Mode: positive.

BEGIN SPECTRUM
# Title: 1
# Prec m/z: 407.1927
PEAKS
244.1285 <100> (C10H18N3O4+);
147.0761 <68> (C5H11N2O3+);
136.0762 <39> (C8H10NO+);
130.0497 <20> (C5H8NO3+);
227.1019 <15> (C10H15N2O4+);
245.1283 <14> (C14H17N2O2+);
143.1169 <13> (C7H15N2O+);
129.1034 <11>;
148.0799 <10>;
155.0859 <7> (C12H11+);
233.1205 <7>;
261.1182 <7> (C9H17N4O5+);
203.1009 <6>;
223.1599 <6>;
226.1570 <6>;
148.0614 <5> (C5H10NO4+);
235.0885 <5>;
110.0729 <5>;
299.1856 <5>;
159.0792 <5>;
169.0635 <5>;
379.2027 <5>
END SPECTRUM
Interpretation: Best ion formula, uncertain: C19H27N4O6+. Confidence 0.61. RT 2.3 min.
Ranked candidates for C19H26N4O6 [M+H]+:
Tyr-Pro-Gln, NC(=O)CCC(NC(=O)C1CCCN1C(=O)C(N)Cc1ccc(O)cc1)C(=O)O (0.34)
CC(NC(=O)CNC(=O)C1CCCN1C(=O)C(N)Cc1ccc(O)cc1)C(=O)O (in silico) (0.03)
none of these (0.63)

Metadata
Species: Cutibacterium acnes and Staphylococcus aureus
Instrument: maXis
Study design: Monocultures and cocultures of the skin bacteria Cutibacterium acnes and Staphylococcus aureus were grown anaerobically in BHI medium with XAD16 resin. The study asks how coculture changes the secreted metabolite profile compared with monocultures and medium controls.
Sample: setting: anaerobic; method: C18 reversed phase, maXis Q-TOF, ESI positive; material: culture XAD16 extract; strain: KPA171202 and JE2; extract: methanol-water (4:1); medium: BHI with XAD16; treatment: coculture
Data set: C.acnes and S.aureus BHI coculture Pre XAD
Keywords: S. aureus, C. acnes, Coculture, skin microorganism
